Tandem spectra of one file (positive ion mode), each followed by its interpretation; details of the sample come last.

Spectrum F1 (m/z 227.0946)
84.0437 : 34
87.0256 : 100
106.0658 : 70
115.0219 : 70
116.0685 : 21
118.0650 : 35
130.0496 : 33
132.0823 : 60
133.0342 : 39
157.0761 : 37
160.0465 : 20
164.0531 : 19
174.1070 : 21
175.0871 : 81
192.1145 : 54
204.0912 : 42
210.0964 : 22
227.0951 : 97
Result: By mass alone: 106.0658 C7H8N+. Formula: undetermined. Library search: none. RT = 2.3 min

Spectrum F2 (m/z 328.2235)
86.0963 : 9 "C5H12N+"
116.0709 : 6 "C5H10NO2+"
120.0806 : 2
129.1021 : 2
136.0763 : 4 "C8H10NO+"
160.0447 : 2
169.1351 : 3 "C9H17N2O+"
183.1503 : 8 "C10H19N2O+"
185.1657 : 4 "C10H21N2O+"
197.1300 : 4 "C10H17N2O2+"
211.1451 : 13 "C11H19N2O2+"
213.1603 : 16 "C11H21N2O2+"
215.1401 : 64 "C10H19N2O3+"
216.1425 : 6
229.1554 : 19 "C11H21N2O3+"
230.1611 : 3
231.1706 : 2
328.2234 : 100 "precursor"
Result: [M+H]+ of C16H29N3O4; a weak lead is Ile-Pro-Val, CCC(C)C(N)C(=O)N1CCCC1C(=O)NC(C(=O)O)C(C)C or something close to it. Confidence 0.51. RT = 2.3 min.
Chance of each structure for C16H29N3O4 [M+H]+: Ile-Pro-Val, CCC(C)C(N)C(=O)N1CCCC1C(=O)NC(C(=O)O)C(C)C: 0.14; Leu-Pro-Val, CC(C)CC(N)C(=O)N1CCCC1C(=O)NC(C(=O)O)C(C)C: 0.06; Leu-Val-Pro, CC(C)CC(N)C(=O)NC(C(=O)N1CCCC1C(=O)O)C(C)C: 0.03; other: 0.77

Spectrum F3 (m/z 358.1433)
84.0439 : 4 "C4H6NO+"
86.0968 : 20 "C5H12N+"
104.0522 : 4 "C4H10NS+"
116.0708 : 100 "C5H10NO2+"
117.0736 : 5
132.1022 : 3
167.0817 : 39 "C8H11N2O2+"
197.1287 : 4 "C10H17N2O2+"
201.1237 : 3
215.0838 : 7
215.1394 : 10 "C10H19N2O3+"
229.1189 : 17 "C10H17N2O4+"
243.0806 : 6 "C10H15N2O3S+"
243.1341 : 25 "C11H19N2O4+"
247.1312 : 4
358.1436 : 7 "precursor"
Result: C15H24N3O5S+; most likely C15H23N3O5S as [M+H]+. No structure assigned. Confidence 0.89. RT = 2.4 min.
Chance of each structure: CSCCC(NC(=O)C1CCC(=O)N1)C(=O)N1CCCC1C(=O)O as [M+H]+ (in silico): 0.21; Glu-Met-Pro, CSCCC(NC(=O)C(N)CCC(=O)O)C(=O)N1CCCC1C(=O)O as [M+H-H2O]+: 0.05; other: 0.74

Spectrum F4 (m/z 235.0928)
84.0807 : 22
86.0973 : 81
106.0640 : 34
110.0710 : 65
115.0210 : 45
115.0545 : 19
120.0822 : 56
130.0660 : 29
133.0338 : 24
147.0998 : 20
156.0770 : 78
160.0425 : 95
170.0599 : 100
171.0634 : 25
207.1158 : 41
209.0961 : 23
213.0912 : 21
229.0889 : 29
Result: By mass alone: 130.0660 C9H8N+, 84.0807 C5H10N+. Formula: undetermined. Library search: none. RT = 2.4 min

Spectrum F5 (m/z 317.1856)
86.0971 : 46 "C5H12N+"
102.0545 : 10 "C4H8NO2+"
116.0701 : 50 "C5H10NO2+"
117.0733 : 12
120.0808 : 100 "C8H10N+"
129.1023 : 14 "C6H13N2O+"
130.0865 : 20 "C6H12NO2+"
143.1195 : 9 "C7H15N2O+"
147.1133 : 22 "C6H15N2O2+"
159.1121 : 10 "C7H15N2O2+"
181.0963 : 8 "C9H13N2O2+"
183.1513 : 11 "C10H19N2O+"
201.1222 : 15 "C9H17N2O3+"
215.1400 : 8 "C10H19N2O3+"
249.1240 : 41
260.1979 : 14
277.1159 : 33
317.1833 : 37 "precursor"
Result: Ion formula probably C13H25N4O5+. The call may need more than this one scan. Confidence 0.60. RT = 2.4 min.
Chance of each structure for C13H24N4O5 [M+H]+: Gln-Ala-Val, CC(NC(=O)C(N)CCC(N)=O)C(=O)NC(C(=O)O)C(C)C: 0.30; other: 0.70

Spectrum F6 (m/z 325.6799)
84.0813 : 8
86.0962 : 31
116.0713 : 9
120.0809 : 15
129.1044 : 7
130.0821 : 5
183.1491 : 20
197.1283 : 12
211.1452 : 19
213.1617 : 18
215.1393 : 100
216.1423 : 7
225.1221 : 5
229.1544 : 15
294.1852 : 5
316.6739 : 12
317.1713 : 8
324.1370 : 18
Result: By mass alone: 116.0713 C5H10NO2+, 86.0962 C5H12N+, 84.0813 C5H10N+. Formula: undetermined. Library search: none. RT = 2.4 min

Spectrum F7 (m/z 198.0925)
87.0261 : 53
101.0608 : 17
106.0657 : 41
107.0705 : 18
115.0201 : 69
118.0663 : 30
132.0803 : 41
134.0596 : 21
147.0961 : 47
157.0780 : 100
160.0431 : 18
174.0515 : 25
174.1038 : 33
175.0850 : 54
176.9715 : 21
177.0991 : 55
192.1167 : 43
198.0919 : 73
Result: By mass alone: 106.0657 C7H8N+. Formula: undetermined. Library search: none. RT = 2.4 min

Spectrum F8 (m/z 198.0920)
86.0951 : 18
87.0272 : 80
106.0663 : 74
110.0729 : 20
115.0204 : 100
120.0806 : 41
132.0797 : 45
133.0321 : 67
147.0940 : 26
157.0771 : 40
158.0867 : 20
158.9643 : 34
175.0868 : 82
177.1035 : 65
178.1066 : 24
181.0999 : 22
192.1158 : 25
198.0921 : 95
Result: By mass alone: 86.0951 C5H12N+. Formula: undetermined. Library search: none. RT = 2.4 min

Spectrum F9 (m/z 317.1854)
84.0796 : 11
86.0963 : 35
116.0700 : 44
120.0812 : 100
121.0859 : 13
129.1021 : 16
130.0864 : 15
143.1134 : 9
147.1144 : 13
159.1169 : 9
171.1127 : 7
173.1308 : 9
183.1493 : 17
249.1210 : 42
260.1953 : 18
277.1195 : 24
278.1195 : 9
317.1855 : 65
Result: Mass differences fit C5H8 to 249.1210. By mass alone: 120.0812 C8H10N+, 116.0700 C5H10NO2+, 86.0963 C5H12N+, 84.0796 C5H10N+. Tentative formulas, best first: C18H25N2O3+, score 0.32. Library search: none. RT = 2.4 min

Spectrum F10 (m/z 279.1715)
84.0811 : 5 "C5H10N+"
86.0973 : 15 "C5H12N+"
106.0693 : 4
116.0733 : 4
120.0120 : 13
120.0813 : 100 "C8H10N+"
121.0810 : 6
132.1021 : 3
136.0779 : 3
143.1178 : 3
147.1137 : 4
160.0429 : 4
173.1255 : 7
233.1655 : 3
279.1702 : 36 "precursor"
Result: [M+H]+ of C15H22N2O3; a weak lead is H-Phe-Leu-OH, CC(C)CC(NC(=O)C(N)Cc1ccccc1)C(=O)O or something close to it. Class: Carboxylic acids and derivatives. Confidence 0.51. RT = 2.4 min

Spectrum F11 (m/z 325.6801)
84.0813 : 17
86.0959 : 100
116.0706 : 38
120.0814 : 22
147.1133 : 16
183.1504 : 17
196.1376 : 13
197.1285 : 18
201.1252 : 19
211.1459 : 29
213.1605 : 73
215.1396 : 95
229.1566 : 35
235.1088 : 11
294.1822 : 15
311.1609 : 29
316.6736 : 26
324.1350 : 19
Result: By mass alone: 120.0814 C8H10N+, 116.0706 C5H10NO2+, 86.0959 C5H12N+, 84.0813 C5H10N+. Formula: undetermined. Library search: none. RT = 2.4 min

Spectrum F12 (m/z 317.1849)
86.0962 : 16 "C5H12N+"
104.0524 : 6
116.0715 : 13 "C5H10NO2+"
120.0811 : 100 "C8H10N+"
121.0840 : 8
129.1017 : 14 "C6H13N2O+"
130.0868 : 13 "C6H12NO2+"
147.1130 : 23 "C6H15N2O2+"
160.0437 : 10
172.0966 : 7 "C8H14NO3+"
183.1484 : 8 "C10H19N2O+"
244.1665 : 6 "C11H22N3O3+"
249.1229 : 22
250.1278 : 9
260.1964 : 8
277.1200 : 16
310.1828 : 7
317.1830 : 35 "precursor"
Result: Ion formula probably C13H25N4O5+. The call may need more than this one scan. Confidence 0.64. RT = 2.4 min

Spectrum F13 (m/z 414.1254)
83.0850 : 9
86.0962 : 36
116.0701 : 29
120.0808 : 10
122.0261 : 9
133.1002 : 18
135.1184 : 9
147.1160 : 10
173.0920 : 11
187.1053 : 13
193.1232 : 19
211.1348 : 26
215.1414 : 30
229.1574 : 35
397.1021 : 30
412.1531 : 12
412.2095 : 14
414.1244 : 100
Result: Mass differences fit NH3 to 397.1021. By mass alone: 135.1184 C10H15+, 116.0701 C5H10NO2+, 86.0962 C5H12N+, 83.0850 C6H11+. Formula: undetermined. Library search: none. RT = 2.4 min

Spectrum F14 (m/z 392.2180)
86.0963 : 12 "C5H12N+"
116.0712 : 7 "C5H10NO2+"
120.0806 : 5 "C8H10N+"
136.0759 : 34 "C8H10NO+"
177.1008 : 5 "C10H13N2O+"
197.1261 : 4
201.1213 : 4
213.1217 : 5 "C10H17N2O3+"
219.1342 : 4
220.1412 : 4
229.1555 : 96 "C11H21N2O3+"
230.1598 : 9
233.1306 : 10
243.1342 : 4 "C11H19N2O4+"
261.1235 : 15 "C14H17N2O3+"
285.2004 : 4
350.1564 : 5
392.2173 : 100 "precursor"
Result: [M+H]+ of C20H29N3O5; a weak lead is Tyr-Pro-Ile, CCC(C)C(NC(=O)C1CCCN1C(=O)C(N)Cc1ccc(O)cc1)C(=O)O or something close to it. Confidence 0.51. RT = 2.5 min.
Chance of each structure for C20H29N3O5 [M+H]+: Tyr-Pro-Ile, CCC(C)C(NC(=O)C1CCCN1C(=O)C(N)Cc1ccc(O)cc1)C(=O)O: 0.07; Tyr-Pro-Leu, CC(C)CC(NC(=O)C1CCCN1C(=O)C(N)Cc1ccc(O)cc1)C(=O)O: 0.04; other: 0.89

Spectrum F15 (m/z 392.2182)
86.0966 : 16 "C5H12N+"
104.0523 : 5
116.0687 : 7
120.0812 : 11 "C8H10N+"
136.0764 : 34 "C8H10NO+"
147.0442 : 4 "C9H7O2+"
160.0427 : 4
177.1020 : 5 "C10H13N2O+"
197.1296 : 7 "C10H17N2O2+"
229.1558 : 95 "C11H21N2O3+"
230.1612 : 7
233.1299 : 13 "C13H17N2O2+"
261.0939 : 6
261.1252 : 14
262.1308 : 4
277.1209 : 6
350.1531 : 12
392.2170 : 100 "precursor"
Result: [M+H]+ of C20H29N3O5; a weak lead is Tyr-Pro-Ile, CCC(C)C(NC(=O)C1CCCN1C(=O)C(N)Cc1ccc(O)cc1)C(=O)O or something close to it. Confidence 0.51. RT = 2.5 min.
Chance of each structure for C20H29N3O5 [M+H]+: Tyr-Pro-Ile, CCC(C)C(NC(=O)C1CCCN1C(=O)C(N)Cc1ccc(O)cc1)C(=O)O: 0.07; Tyr-Pro-Leu, CC(C)CC(NC(=O)C1CCCN1C(=O)C(N)Cc1ccc(O)cc1)C(=O)O: 0.04; other: 0.89

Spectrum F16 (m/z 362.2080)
84.0810 : 10 "C5H10N+"
86.0965 : 24 "C5H12N+"
116.0707 : 38 "C5H10NO2+"
120.0811 : 100 "C8H10N+"
121.0833 : 12
201.1396 : 16 "C13H17N2+"
217.1357 : 9 "C13H17N2O+"
219.1492 : 11 "C13H19N2O+"
229.1217 : 11 "C15H17O2+"
229.1516 : 8
230.1168 : 13 "C14H16NO2+"
243.1331 : 9 "C11H19N2O4+"
245.1315 : 16
247.1451 : 79 "C14H19N2O2+"
248.1466 : 12
263.1388 : 53 "C14H19N2O3+"
360.1966 : 27
362.2084 : 79 "precursor"
Result: [M+H]+ of C19H27N3O4; a weak lead is Val-Phe-Pro, CC(C)C(N)C(=O)NC(Cc1ccccc1)C(=O)N1CCCC1C(=O)O or something close to it. Class: Carboxylic acids and derivatives. Confidence 0.51. RT = 2.5 min

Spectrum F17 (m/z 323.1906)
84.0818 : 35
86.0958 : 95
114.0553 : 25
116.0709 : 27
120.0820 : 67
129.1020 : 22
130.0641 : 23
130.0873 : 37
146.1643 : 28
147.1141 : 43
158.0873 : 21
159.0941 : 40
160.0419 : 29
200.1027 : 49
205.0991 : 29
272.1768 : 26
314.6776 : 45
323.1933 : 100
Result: By mass alone: 146.1643 C7H20N3+, 116.0709 C5H10NO2+, 114.0553 C5H8NO2+, 86.0958 C5H12N+, 84.0818 C5H10N+. Formula: undetermined. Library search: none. RT = 2.5 min

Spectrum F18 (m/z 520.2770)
86.0961 : 9 "C5H12N+"
120.0813 : 29 "C8H10N+"
143.1187 : 10 "C7H15N2O+"
171.1149 : 12
178.1354 : 8
203.1035 : 100 "C8H15N2O4+"
223.1569 : 13
245.1295 : 5 "C14H17N2O2+"
251.1502 : 10
279.1338 : 10 "C14H19N2O4+"
314.1710 : 9 "C14H24N3O5+"
350.1701 : 22
363.1669 : 9
381.2121 : 5 "C18H29N4O5+"
475.1274 : 20
517.2798 : 20
518.2793 : 15
520.2759 : 57 "precursor"
Result: C25H38N5O7+; most likely C25H37N5O7 as [M+H]+. No structure assigned. Class: Polypeptides. A better scan would help confirm this. Confidence 0.91. RT = 2.5 min

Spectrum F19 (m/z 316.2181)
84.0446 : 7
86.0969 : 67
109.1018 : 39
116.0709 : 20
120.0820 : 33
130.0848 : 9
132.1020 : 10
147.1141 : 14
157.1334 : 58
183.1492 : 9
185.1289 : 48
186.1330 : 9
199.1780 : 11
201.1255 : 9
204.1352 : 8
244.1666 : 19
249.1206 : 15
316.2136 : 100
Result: By mass alone: 116.0709 C5H10NO2+, 109.1018 C8H13+, 86.0969 C5H12N+. Formula: undetermined. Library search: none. RT = 2.5 min

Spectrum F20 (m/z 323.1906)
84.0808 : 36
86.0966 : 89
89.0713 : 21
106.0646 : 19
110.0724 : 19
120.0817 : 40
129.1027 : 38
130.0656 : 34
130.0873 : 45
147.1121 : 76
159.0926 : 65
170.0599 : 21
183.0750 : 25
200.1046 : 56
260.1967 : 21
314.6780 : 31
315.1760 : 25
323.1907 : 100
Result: By mass alone: 130.0656 C9H8N+, 89.0713 C3H9N2O+, 86.0966 C5H12N+, 84.0808 C5H10N+. Formula: undetermined. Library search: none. RT = 2.6 min

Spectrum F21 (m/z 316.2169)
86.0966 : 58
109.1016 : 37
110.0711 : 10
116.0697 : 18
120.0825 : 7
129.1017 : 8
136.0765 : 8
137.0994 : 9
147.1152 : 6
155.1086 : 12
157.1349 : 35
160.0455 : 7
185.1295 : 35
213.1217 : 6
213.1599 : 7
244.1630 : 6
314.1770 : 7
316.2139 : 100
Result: By mass alone: 116.0697 C5H10NO2+, 109.1016 C8H13+, 86.0966 C5H12N+. Formula: undetermined. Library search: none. RT = 2.6 min

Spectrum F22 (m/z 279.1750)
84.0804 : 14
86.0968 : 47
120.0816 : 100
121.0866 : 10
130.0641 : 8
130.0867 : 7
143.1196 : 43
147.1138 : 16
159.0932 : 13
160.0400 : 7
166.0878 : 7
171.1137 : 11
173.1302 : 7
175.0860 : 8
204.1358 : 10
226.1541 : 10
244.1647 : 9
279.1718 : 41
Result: By mass alone: 143.1196 C7H15N2O+, 86.0968 C5H12N+, 84.0804 C5H10N+. Formula: undetermined. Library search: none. RT = 2.6 min

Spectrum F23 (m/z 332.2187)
86.0965 : 100 "C5H12N+"
87.0559 : 10 "C3H7N2O+"
110.0695 : 11
116.0731 : 14
120.0803 : 20 "C8H10N+"
132.1020 : 14 "C6H14NO2+"
159.0913 : 14 "C10H11N2+"
173.1295 : 93 "C8H17N2O2+"
174.1333 : 14
175.0880 : 19 "C10H11N2O+"
185.1646 : 13 "C10H21N2O+"
199.1485 : 11
199.1808 : 11 "C11H23N2O+"
201.1235 : 78 "C9H17N2O3+"
203.0822 : 14
221.0934 : 52
227.1757 : 11 "C12H23N2O2+"
332.2185 : 32 "precursor"
Result: C15H30N3O5+; most likely C15H29N3O5 as [M+H]+. No structure assigned. A better scan would help confirm this. Confidence 0.87. RT = 2.6 min

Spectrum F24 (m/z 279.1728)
84.0812 : 12 "C5H10N+"
86.0963 : 35 "C5H12N+"
110.0746 : 5
116.0717 : 6 "C5H10NO2+"
120.0813 : 100 "C8H10N+"
121.0852 : 10
129.1029 : 6 "C6H13N2O+"
143.1187 : 24 "C7H15N2O+"
147.1130 : 14 "C6H15N2O2+"
157.0763 : 5
159.0902 : 7 "C10H11N2+"
160.0440 : 8
170.0585 : 4
171.1115 : 6 "C8H15N2O2+"
208.1495 : 5
209.1276 : 5 "C11H17N2O2+"
244.1662 : 11
279.1712 : 37 "precursor"
Result: Ion formula probably C15H23N2O3+. Confidence 0.69. RT = 2.6 min

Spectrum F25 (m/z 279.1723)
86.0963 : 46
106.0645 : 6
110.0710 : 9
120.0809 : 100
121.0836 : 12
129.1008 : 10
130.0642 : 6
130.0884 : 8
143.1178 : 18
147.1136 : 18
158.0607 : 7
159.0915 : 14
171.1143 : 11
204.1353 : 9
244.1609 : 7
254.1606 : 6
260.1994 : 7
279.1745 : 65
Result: By mass alone: 86.0963 C5H12N+. Tentative formulas, best first: C15H23N2O3+, score 0.42; C12H27N2O3S+, score 0.14. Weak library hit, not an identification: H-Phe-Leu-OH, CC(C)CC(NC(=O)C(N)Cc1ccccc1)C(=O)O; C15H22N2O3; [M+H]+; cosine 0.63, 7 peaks. RT = 2.6 min

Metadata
Organism: Mus musculus
Acquired on: maXis
Preparation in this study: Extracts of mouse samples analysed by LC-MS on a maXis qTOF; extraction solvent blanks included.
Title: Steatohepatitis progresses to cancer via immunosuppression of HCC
